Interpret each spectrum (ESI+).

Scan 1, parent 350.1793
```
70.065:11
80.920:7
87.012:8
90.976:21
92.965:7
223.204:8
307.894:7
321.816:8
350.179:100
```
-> Best ion formula, uncertain: C14H25N5NaO4+. This ion alone may not settle the call. The spectrum may be mixed. Eluted at 9.8 min. Energy setting: 35.

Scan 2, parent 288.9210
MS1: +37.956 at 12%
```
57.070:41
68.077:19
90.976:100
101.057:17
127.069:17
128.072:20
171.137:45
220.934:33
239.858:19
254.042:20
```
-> Formula: undetermined. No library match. Eluted at 9.8 min. Energy setting: 35.

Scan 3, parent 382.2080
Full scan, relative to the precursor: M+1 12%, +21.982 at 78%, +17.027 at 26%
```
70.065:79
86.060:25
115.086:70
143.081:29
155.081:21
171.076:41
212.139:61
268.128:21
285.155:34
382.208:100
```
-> Best ion formula, uncertain: C17H28N5O5+. A better scan would help confirm this. Confidence 0.73. Eluted at 9.8 min. Energy setting: 35.
Ranked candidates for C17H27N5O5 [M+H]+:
  NC(=O)C1CCCN1C(=O)CNC(=O)C1CC(O)CN1C(=O)C1CCCN1 (in silico), p=0.10
  not listed, p=0.90
Fragment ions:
  70.065 C4H8N+
  86.060 C4H8NO+
  115.086 C5H11N2O+
  143.081 C6H11N2O2+
  155.081 C7H11N2O2+
  171.076 C7H11N2O3+
  212.139 C10H18N3O2+
  268.128 C12H18N3O4+
  285.155 C12H21N4O4+ loss of C5H7NO
  382.208 C17H28N5O5+ precursor

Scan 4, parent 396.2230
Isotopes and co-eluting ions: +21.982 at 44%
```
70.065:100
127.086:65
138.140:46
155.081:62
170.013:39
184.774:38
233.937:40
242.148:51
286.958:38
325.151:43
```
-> Likely formula C18H29N5O5 ([M+H]+, ion C18H30N5O5+). Confidence 0.74. Eluted at 9.9 min. Energy setting: 35.
Fragment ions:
  70.065 C4H8N+
  127.086 C6H11N2O+
  155.081 C7H11N2O2+
  242.148 C11H20N3O3+

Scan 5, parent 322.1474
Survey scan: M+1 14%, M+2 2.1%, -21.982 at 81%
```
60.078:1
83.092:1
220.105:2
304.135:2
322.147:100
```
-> The ion is C12H21N5NaO4+. This ion alone may not settle the call. Eluted at 9.9 min. Energy setting: 35.

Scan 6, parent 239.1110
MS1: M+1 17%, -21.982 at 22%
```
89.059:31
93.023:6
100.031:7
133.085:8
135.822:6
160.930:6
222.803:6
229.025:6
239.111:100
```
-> Ranked ion formulas (unconfirmed): C9H19O7+ (47% of fragment height). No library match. Eluted at 9.9 min. Energy setting: 35.

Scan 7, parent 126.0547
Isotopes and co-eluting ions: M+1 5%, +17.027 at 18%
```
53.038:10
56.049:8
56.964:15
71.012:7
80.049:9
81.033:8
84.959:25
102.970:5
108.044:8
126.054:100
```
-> Likely formula C6H7NO2 ([M+H]+, ion C6H8NO2+). Confidence 0.80. Eluted at 9.9 min. Energy setting: 35.
Ranked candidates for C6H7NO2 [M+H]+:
  7-methyl-4H-1,4-oxazepin-5-one, CC1=CC(=O)NC=CO1, p=0.07
  2-methyl-4H-1,4-oxazepin-5-one, CC1=CNC(=O)C=CO1, p=0.06
  Cc1occc(=O)c1N (in silico), p=0.04
  2-methyl-1,4-oxazepin-6-ol, CC1=CN=CC(O)=CO1, p=0.03
  Cc1c(N)occc1=O (in silico), p=0.03
  not listed, p=0.77
Fragment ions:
  53.038 C4H5+ loss of C2H3NO2
  56.049 C3H6N+ loss of C3H2O2
  71.012 C3H3O2+ loss of C3H5N
  80.049 C5H6N+ loss of CH2O2
  81.033 C5H5O+ loss of CH3NO
  108.044 C6H6NO+ loss of H2O
  126.054 C6H8NO2+ precursor

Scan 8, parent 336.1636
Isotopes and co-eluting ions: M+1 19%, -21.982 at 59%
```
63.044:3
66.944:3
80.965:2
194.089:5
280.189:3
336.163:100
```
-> The ion is C13H23N5NaO4+. This ion alone may not settle the call. Eluted at 9.9 min. Energy setting: 35.

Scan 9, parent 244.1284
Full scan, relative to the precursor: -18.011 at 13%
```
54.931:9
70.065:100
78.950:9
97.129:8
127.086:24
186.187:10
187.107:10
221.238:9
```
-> Likely formula C10H17N3O4 ([M+H]+, ion C10H18N3O4+). Confidence 0.84. Eluted at 9.9 min. Energy setting: 35.
Fragment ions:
  70.065 C4H8N+
  127.086 C6H11N2O+
  187.107 C8H15N2O3+ loss of C2H3NO

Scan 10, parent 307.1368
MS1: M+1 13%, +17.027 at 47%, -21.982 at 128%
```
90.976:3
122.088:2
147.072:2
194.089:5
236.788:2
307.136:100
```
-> Best ion formula, uncertain: C12H20N4NaO4+. A better scan would help confirm this. Eluted at 9.9 min. Energy setting: 35.

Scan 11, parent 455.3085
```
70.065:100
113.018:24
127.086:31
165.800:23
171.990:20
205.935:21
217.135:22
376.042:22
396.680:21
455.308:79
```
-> Formula: undetermined. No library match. The spectrum may be mixed. Eluted at 9.9 min. Energy setting: 35.

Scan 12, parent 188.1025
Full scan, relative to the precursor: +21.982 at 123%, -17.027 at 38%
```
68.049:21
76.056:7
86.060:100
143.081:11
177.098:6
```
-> [M+H]+ of C7H13N3O3; a weak lead is N-(2-amino-2-oxoethyl)-4-hydroxypyrrolidine-2-carboxamide, NC(=O)CNC(=O)C1CC(O)CN1 or something close to it. Class: Carboxylic acids and derivatives. Confidence 0.66. Eluted at 9.9 min. Energy setting: 35.
Ranked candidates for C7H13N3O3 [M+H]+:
  N-(2-amino-2-oxoethyl)-4-hydroxypyrrolidine-2-carboxamide, NC(=O)CNC(=O)C1CC(O)CN1, p=0.66
  not listed, p=0.34
Fragment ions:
  68.049 C4H6N+
  86.060 C4H8NO+
  143.081 C6H11N2O2+ loss of CH3NO

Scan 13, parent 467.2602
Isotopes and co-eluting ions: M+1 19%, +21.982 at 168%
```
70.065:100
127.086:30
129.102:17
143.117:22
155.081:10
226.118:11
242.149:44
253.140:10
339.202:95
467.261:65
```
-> Formula: undetermined. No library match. Eluted at 9.9 min. Energy setting: 35.

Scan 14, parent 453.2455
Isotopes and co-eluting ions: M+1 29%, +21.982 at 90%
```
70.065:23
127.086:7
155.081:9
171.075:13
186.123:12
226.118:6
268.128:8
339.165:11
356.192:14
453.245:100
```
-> Best ion formula, uncertain: C20H33N6O6+. Confidence 0.52. Eluted at 9.9 min. Energy setting: 35.
Fragment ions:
  70.065 C4H8N+
  127.086 C6H11N2O+
  155.081 C7H11N2O2+
  171.075 C7H11N2O3+
  186.123 C8H16N3O2+
  226.118 C10H16N3O3+
  268.128 C12H18N3O4+
  339.165 C15H23N4O5+
  356.192 C15H26N5O5+ loss of C5H7NO
  453.245 C20H33N6O6+ precursor

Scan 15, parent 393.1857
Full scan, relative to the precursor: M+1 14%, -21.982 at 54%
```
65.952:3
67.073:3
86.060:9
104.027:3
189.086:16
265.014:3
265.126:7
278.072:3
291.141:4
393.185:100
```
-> Formula: undetermined. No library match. Eluted at 9.9 min. Energy setting: 35.

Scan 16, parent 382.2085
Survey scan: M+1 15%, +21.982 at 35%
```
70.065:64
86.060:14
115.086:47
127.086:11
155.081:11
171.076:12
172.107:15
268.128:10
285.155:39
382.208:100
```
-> Likely formula C17H27N5O5 ([M+H]+, ion C17H28N5O5+). Confidence 0.73. Eluted at 9.9 min. Energy setting: 35.
Ranked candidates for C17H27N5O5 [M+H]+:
  NC(=O)C1CCCN1C(=O)CNC(=O)C1CC(O)CN1C(=O)C1CCCN1 (in silico), p=0.16
  not listed, p=0.84
Fragment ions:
  70.065 C4H8N+
  86.060 C4H8NO+
  115.086 C5H11N2O+
  127.086 C6H11N2O+
  155.081 C7H11N2O2+
  171.076 C7H11N2O3+
  172.107 C7H14N3O2+
  268.128 C12H18N3O4+
  285.155 C12H21N4O4+ loss of C5H7NO
  382.208 C17H28N5O5+ precursor

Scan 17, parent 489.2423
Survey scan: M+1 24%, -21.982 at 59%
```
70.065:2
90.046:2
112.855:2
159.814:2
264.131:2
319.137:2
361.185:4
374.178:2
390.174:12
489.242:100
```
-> Formula: undetermined. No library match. Eluted at 9.9 min. Energy setting: 35.

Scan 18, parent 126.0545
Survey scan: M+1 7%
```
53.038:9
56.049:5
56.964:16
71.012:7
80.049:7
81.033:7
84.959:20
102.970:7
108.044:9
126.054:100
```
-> Likely formula C6H7NO2 ([M+H]+, ion C6H8NO2+). Confidence 0.80. Eluted at 9.9 min. Energy setting: 35.
Ranked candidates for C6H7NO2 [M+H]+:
  7-methyl-4H-1,4-oxazepin-5-one, CC1=CC(=O)NC=CO1, p=0.09
  2-methyl-4H-1,4-oxazepin-5-one, CC1=CNC(=O)C=CO1, p=0.06
  Cc1occc(=O)c1N (in silico), p=0.04
  2-methyl-1,4-oxazepin-6-ol, CC1=CN=CC(O)=CO1, p=0.03
  Cc1c(N)occc1=O (in silico), p=0.03
  not listed, p=0.75
Fragment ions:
  53.038 C4H5+ loss of C2H3NO2
  56.049 C3H6N+ loss of C3H2O2
  71.012 C3H3O2+ loss of C3H5N
  80.049 C5H6N+ loss of CH2O2
  81.033 C5H5O+ loss of CH3NO
  108.044 C6H6NO+ loss of H2O
  126.054 C6H8NO2+ precursor

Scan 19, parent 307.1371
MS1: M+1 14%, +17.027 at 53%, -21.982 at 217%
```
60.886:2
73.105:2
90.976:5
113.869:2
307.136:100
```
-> Best ion formula, uncertain: C12H20N4NaO4+. A better scan would help confirm this. Eluted at 9.9 min. Energy setting: 35.

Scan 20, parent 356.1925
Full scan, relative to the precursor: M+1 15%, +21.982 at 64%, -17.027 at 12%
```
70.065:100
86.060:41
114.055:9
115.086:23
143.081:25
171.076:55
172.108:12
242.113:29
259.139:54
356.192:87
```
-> Likely formula C15H25N5O5 ([M+H]+, ion C15H26N5O5+). Class: Polypeptides. Confidence 0.82. Eluted at 10.0 min. Energy setting: 35.
Ranked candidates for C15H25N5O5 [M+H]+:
  NC(=O)C1CCCN1C(=O)CNC(=O)C(CO)NC(=O)C1CCCN1 (in silico), p=0.13
  not listed, p=0.87
Fragment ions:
  70.065 C4H8N+
  86.060 C4H8NO+
  114.055 C5H8NO2+
  115.086 C5H11N2O+
  143.081 C6H11N2O2+
  171.076 C7H11N2O3+
  172.108 C7H14N3O2+
  242.113 C10H16N3O4+
  259.139 C10H19N4O4+ loss of C5H7NO
  356.192 C15H26N5O5+ precursor

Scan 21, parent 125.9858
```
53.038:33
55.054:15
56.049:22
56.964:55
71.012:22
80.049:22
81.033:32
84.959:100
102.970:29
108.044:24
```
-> Formula: undetermined. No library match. The spectrum may be mixed. Eluted at 10.0 min. Energy setting: 35.

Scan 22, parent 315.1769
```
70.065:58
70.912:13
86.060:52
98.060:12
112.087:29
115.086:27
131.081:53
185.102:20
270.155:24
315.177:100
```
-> Likely formula C12H22N6O4 ([M+H]+, ion C12H23N6O4+). Class: Carboxylic acids and derivatives. Confidence 0.88. Eluted at 10.0 min. Energy setting: 35.
Ranked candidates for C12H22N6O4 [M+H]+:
  N=C(N)NCCCC(NC=O)C(=O)N1CC(O)CC1C(N)=O (in silico), p=0.20
  not listed, p=0.80
Fragment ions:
  70.065 C4H8N+
  86.060 C4H8NO+
  98.060 C5H8NO+
  112.087 C5H10N3+
  115.086 C5H11N2O+
  131.081 C5H11N2O2+
  185.102 C7H13N4O2+
  270.155 C11H20N5O3+ loss of CH3NO
  315.177 C12H23N6O4+ precursor

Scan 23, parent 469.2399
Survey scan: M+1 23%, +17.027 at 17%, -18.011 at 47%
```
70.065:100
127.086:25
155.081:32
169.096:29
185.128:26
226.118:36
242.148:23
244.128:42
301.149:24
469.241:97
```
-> Formula: undetermined. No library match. Eluted at 10.0 min. Energy setting: 35.

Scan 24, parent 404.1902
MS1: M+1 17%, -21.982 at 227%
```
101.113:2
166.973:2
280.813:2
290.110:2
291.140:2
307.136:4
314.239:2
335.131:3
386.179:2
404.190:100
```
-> Best ion formula, uncertain: C17H27N5NaO5+. This ion alone may not settle the call. Confidence 0.72. Eluted at 10.0 min. Energy setting: 35.
Fragment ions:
  290.110 C12H17N3NaO4+
  307.136 C12H20N4NaO4+ loss of C5H7NO
  335.131 C13H20N4NaO5+ loss of C4H7N
  386.179 C17H25N5NaO4+ loss of H2O
  404.190 C17H27N5NaO5+ precursor

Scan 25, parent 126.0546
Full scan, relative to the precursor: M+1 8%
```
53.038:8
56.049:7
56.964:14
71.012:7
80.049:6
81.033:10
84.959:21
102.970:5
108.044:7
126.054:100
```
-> Likely formula C6H7NO2 ([M+H]+, ion C6H8NO2+). Confidence 0.80. Eluted at 10.0 min. Energy setting: 35.
Ranked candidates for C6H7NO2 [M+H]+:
  7-methyl-4H-1,4-oxazepin-5-one, CC1=CC(=O)NC=CO1, p=0.09
  2-methyl-4H-1,4-oxazepin-5-one, CC1=CNC(=O)C=CO1, p=0.06
  Cc1occc(=O)c1N (in silico), p=0.04
  2-methyl-1,4-oxazepin-6-ol, CC1=CN=CC(O)=CO1, p=0.03
  Cc1c(N)occc1=O (in silico), p=0.03
  not listed, p=0.75
Fragment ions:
  53.038 C4H5+ loss of C2H3NO2
  56.049 C3H6N+ loss of C3H2O2
  71.012 C3H3O2+ loss of C3H5N
  80.049 C5H6N+ loss of CH2O2
  81.033 C5H5O+ loss of CH3NO
  108.044 C6H6NO+ loss of H2O
  126.054 C6H8NO2+ precursor

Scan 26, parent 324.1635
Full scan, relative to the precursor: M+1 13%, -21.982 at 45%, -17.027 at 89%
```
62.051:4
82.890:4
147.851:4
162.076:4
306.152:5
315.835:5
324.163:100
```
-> Best ion formula, uncertain: C12H23N5NaO4+. This ion alone may not settle the call. Eluted at 10.0 min. Energy setting: 35.

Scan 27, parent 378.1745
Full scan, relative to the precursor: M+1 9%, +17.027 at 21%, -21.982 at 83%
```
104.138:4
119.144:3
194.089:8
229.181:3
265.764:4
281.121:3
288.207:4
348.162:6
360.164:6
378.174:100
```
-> Best ion formula, uncertain: C15H25N5NaO5+. This ion alone may not settle the call. Eluted at 10.0 min. Energy setting: 35.

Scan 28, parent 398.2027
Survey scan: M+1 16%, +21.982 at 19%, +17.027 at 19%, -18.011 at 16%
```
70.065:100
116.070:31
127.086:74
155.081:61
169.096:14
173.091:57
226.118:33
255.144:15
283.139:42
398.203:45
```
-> Likely CC(NC(=O)C1CCCN1C(=O)CN)C(=O)NCC(=O)N1CCCC1C(=O)O or a close isomer (C17H27N5O6, [M+H]+). Class: Polypeptides. Confidence 0.78. Eluted at 10.0 min. Energy setting: 35.
Ranked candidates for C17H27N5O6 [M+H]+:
  CC(NC(=O)C1CCCN1C(=O)CN)C(=O)NCC(=O)N1CCCC1C(=O)O, p=0.78
  not listed, p=0.22
Fragment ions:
  70.065 C4H8N+
  116.070 C5H10NO2+
  127.086 C6H11N2O+
  155.081 C7H11N2O2+
  169.096 C8H13N2O2+
  173.091 C7H13N2O3+
  226.118 C10H16N3O3+
  255.144 C11H19N4O3+
  283.139 C12H19N4O4+
  398.203 C17H28N5O6+ precursor

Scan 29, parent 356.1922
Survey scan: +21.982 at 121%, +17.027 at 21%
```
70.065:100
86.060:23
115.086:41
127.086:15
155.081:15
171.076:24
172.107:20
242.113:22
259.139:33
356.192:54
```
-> Likely formula C15H25N5O5 ([M+H]+, ion C15H26N5O5+). Class: Polypeptides. Confidence 0.81. Eluted at 10.0 min. Energy setting: 35.
Ranked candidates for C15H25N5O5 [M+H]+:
  NC(=O)C1CCCN1C(=O)CNC(=O)C(CO)NC(=O)C1CCCN1 (in silico), p=0.13
  not listed, p=0.87
Fragment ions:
  70.065 C4H8N+
  86.060 C4H8NO+
  115.086 C5H11N2O+
  127.086 C6H11N2O+
  155.081 C7H11N2O2+
  171.076 C7H11N2O3+
  172.107 C7H14N3O2+
  242.113 C10H16N3O4+
  259.139 C10H19N4O4+ loss of C5H7NO
  356.192 C15H26N5O5+ precursor

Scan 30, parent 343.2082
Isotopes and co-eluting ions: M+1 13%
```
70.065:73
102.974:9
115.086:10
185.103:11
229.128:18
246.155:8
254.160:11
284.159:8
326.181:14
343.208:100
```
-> Precursor loses NH3 to 326.181. Formula: undetermined. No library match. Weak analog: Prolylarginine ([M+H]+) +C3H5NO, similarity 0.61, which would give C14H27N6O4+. Eluted at 10.0 min. Energy setting: 35.

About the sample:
Sample origin: Homo sapiens
MS platform: Obitrap ID-X Tribrid
Study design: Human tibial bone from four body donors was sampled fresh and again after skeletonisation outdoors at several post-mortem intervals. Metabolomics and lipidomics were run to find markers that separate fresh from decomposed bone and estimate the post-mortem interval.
Method: HILIC, positive ESI, metabolomics
Clinical group: deceased body donor
Time: 834 days post-mortem
Material: tibial bone
Decomposition stage: Skeletonised
Dataset: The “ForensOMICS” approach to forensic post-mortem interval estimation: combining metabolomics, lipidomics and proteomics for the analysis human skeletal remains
